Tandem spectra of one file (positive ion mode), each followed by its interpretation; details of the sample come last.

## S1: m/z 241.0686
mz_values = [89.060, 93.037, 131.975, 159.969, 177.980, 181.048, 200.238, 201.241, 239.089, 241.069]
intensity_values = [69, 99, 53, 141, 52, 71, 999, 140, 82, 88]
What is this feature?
C9H14NaO6+; most likely C9H14O6 as [M+Na]+. No structure assigned. Some main peaks are unassigned, so the spectrum may be mixed. Retention 7.7 min.

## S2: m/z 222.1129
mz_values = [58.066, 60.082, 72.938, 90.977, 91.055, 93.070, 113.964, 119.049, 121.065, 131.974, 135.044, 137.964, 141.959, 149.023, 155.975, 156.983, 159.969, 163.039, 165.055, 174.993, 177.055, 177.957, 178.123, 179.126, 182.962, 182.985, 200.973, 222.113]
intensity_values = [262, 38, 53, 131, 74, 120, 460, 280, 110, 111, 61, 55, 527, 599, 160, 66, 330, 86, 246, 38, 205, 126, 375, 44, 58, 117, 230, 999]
label = ["C3H8N+", "C3H10N+", "", "", "C7H7+", "C7H9+", "", "C8H7O+", "C8H9O+", "", "C8H7O2+", "", "", "C8H5O3+", "", "", "", "C9H7O3+", "C9H9O3+", "", "C10H9O3+", "", "C11H16NO+", "", "", "", "", "C12H16NO3+ precursor"]
Which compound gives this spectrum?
Ion formula C12H16NO3+; adduct and structure open. This scan alone may not settle the call. Retention 7.6 min.
Ranked candidates for C12H16NO3 [M]+: C[N+](C)(C)CC(=O)c1ccc(C(=O)O)cc1 (in silico) 0.09 | [2-(1,3-benzodioxol-5-yl)-2-oxoethyl]-trimethylazanium, C[N+](C)(C)CC(=O)c1ccc2c(c1)OCO2 0.03 | other 0.88

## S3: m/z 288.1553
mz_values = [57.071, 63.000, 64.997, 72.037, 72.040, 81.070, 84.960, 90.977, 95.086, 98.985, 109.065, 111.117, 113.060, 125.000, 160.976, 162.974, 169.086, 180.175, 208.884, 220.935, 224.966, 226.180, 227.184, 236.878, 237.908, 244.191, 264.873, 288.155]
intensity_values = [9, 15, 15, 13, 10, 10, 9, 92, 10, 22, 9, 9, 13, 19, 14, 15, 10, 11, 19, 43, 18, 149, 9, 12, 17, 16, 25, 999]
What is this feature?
Small ions: 113.060 C6H9O2+, 109.065 C7H9O+, 95.086 C7H11+, 81.070 C6H9+, 57.071 C4H9+. Retention 7.4 min.

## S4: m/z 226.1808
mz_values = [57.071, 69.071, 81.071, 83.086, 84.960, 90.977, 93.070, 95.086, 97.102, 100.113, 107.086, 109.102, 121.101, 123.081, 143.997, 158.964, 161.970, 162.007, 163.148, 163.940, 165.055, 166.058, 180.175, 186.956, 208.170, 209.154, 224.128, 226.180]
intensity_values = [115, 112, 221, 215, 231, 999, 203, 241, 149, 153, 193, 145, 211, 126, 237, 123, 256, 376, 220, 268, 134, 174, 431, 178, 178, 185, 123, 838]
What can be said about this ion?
Tentative composition C13H24NO2+. This scan alone may not settle the call. Retention 7.6 min.

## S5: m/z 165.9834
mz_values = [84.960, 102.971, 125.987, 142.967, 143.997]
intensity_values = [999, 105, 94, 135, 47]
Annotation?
Reads as inorganic or metal-containing ion. Retention 7.6 min.

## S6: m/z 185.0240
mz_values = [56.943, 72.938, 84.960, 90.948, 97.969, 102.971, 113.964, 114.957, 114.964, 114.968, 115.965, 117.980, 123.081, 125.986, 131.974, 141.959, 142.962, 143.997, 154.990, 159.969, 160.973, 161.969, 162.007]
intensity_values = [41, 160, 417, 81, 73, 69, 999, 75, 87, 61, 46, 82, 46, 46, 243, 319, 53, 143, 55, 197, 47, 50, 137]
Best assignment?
Reads as inorganic or metal-containing ion. Retention 7.5 min.

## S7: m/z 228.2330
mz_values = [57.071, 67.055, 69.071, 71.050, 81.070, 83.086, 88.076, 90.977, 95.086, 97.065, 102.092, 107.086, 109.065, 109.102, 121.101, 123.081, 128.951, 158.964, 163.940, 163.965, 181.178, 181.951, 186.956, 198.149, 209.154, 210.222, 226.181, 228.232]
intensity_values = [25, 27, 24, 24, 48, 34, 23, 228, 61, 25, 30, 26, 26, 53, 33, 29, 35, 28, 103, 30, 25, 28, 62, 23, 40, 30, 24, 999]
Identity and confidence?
Tentative composition C14H30NO+. Retention 7.5 min.

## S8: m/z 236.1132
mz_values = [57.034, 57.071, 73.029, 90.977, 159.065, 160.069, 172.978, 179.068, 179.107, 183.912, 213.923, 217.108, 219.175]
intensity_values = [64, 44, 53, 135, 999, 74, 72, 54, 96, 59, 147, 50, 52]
label = ["C3H5O+", "C4H9+", "C3H5O2+", "", "C7H11O4+", "", "", "", "", "", "", "", ""]
Identity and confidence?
Tentatively triacetin, CC(=O)OCC(COC(C)=O)OC(C)=O or a related isomer (C9H14O6, [M+NH4]+). Retention 7.7 min.
Ranked candidates for C9H14O6 [M+NH4]+: triacetin, CC(=O)OCC(COC(C)=O)OC(C)=O 0.45 | other 0.55

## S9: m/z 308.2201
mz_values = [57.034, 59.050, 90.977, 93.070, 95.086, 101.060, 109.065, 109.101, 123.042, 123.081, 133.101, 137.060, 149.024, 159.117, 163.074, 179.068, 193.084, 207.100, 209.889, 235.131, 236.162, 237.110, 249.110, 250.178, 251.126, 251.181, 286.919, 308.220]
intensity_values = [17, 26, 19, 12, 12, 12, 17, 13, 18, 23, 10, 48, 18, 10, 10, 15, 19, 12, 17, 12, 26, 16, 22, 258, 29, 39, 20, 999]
label = ["C3H5O+", "C3H7O+", "", "C7H9+", "C7H11+", "C5H9O2+", "C7H9O+", "C8H13+", "C5H8NaO2+", "C8H11O+", "C10H13+", "C8H9O2+", "", "C12H15+", "C8H12NaO2+", "C8H12NaO3+", "C9H14NaO3+", "C10H16NaO3+", "", "C12H20NaO3+", "C12H23NNaO2+", "", "", "C13H25NNaO2+", "", "", "", "C16H31NNaO3+ precursor"]
Which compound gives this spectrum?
Tentative composition C16H31NNaO3+. Retention 7.6 min.
Ranked candidates for C16H31NO3 [M+Na]+: Gly-C14:0, CCCCCCCCCCCCCC(=O)NCC(=O)O 0.25 | other 0.75

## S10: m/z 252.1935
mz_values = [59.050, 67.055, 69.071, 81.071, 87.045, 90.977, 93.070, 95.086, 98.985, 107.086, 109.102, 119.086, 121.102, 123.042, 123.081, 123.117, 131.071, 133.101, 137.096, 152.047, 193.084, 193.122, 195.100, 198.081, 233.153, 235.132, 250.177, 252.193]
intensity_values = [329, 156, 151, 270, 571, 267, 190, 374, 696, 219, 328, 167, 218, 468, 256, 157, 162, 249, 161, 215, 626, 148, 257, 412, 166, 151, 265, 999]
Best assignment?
Small ions: 87.045 C4H7O2+, 69.071 C5H9+, 59.050 C3H7O+. Retention 7.6 min.

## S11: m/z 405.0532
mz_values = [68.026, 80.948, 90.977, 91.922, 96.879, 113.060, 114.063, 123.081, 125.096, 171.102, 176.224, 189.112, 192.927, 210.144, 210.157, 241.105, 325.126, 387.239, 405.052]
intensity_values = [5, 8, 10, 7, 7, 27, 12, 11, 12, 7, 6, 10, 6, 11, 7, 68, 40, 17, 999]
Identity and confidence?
Small ions: 171.102 C9H15O3+, 125.096 C8H13O+, 123.081 C8H11O+, 113.060 C6H9O2+. Tentative formulas, best first: C20H22BrO2S+, score 0.25. Retention 7.4 min.

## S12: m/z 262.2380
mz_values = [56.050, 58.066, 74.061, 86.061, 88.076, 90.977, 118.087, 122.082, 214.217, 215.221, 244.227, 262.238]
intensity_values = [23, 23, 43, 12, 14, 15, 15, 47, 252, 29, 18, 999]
label = ["C3H6N+", "C3H8N+", "C3H8NO+", "C4H8NO+", "C4H10NO+", "", "C5H12NO2+", "C4H12NO3+", "C13H28NO+", "", "C14H30NO2+", "C14H32NO3+ precursor"]
Annotation?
Tentatively N,N-bis(2-hydroxyethyl)decan-1-amine oxide, CCCCCCCCCC[N+]([O-])(CCO)CCO or a related isomer (C14H31NO3, [M+H]+). Retention 7.6 min.
Ranked candidates for C14H31NO3 [M+H]+: N,N-bis(2-hydroxyethyl)decan-1-amine oxide, CCCCCCCCCC[N+]([O-])(CCO)CCO 0.62 | other 0.38

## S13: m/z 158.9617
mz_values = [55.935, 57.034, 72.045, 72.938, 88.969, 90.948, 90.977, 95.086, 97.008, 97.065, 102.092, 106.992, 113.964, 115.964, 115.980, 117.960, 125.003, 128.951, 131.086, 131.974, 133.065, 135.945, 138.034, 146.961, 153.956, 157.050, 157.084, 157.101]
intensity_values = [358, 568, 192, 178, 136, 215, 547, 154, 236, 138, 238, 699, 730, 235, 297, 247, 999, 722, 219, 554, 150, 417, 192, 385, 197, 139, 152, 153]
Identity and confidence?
Reads as inorganic or metal-containing ion. Retention 7.7 min.

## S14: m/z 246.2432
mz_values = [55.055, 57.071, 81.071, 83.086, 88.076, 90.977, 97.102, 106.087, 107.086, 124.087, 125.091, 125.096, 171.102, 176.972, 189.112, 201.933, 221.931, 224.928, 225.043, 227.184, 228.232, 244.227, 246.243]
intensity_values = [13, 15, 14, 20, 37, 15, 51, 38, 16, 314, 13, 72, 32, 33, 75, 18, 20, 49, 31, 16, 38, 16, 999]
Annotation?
Tentative composition C14H32NO2+. Retention 7.7 min.

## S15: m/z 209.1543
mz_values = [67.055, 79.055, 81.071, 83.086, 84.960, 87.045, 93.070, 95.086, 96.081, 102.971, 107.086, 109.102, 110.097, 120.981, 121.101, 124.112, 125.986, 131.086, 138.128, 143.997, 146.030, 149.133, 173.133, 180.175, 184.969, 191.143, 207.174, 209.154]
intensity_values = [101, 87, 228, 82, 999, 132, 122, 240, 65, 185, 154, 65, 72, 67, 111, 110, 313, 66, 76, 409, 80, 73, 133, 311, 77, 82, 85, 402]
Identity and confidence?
Tentative composition C13H21O2+. Some main peaks are unassigned, so the spectrum may be mixed. Retention 7.4 min.

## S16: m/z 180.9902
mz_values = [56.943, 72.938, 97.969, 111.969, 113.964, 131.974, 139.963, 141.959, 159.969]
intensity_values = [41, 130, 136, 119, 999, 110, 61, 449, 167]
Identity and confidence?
Reads as inorganic or metal-containing ion. Retention 7.6 min.

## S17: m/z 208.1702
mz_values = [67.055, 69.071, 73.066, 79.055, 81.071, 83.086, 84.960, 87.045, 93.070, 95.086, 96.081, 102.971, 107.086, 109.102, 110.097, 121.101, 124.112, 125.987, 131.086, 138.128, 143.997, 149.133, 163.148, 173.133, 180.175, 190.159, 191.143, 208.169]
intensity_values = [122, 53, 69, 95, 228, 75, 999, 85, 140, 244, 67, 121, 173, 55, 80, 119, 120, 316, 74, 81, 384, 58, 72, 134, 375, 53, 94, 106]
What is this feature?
Tentative composition C13H22NO+. Retention 7.4 min.

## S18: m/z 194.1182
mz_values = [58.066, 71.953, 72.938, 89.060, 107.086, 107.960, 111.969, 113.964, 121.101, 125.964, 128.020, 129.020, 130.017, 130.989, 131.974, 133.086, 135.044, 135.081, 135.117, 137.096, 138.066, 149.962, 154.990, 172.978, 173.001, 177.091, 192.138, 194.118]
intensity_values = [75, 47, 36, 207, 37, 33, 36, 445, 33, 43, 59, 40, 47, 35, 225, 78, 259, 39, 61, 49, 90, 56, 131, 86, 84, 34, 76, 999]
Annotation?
C11H16NO2+; most likely C11H15NO2 as [M+H]+. No structure assigned. Retention 7.4 min.

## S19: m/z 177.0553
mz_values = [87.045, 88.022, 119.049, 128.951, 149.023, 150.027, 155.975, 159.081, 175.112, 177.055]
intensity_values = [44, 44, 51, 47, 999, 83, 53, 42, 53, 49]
label = ["", "", "C8H7O+", "", "C8H5O3+", "", "", "", "", "C10H9O3+ precursor"]
Identity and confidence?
Tentative composition C10H9O3+. Possibly formed in the source. Retention 7.6 min.

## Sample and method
Acquired on: Q Exactive HF-X
Run type: blank
Method: positive mode, MS2, Q Exactive HF-X
Data set: DOM Interlab-LCMS 2021 - lab 18
Repository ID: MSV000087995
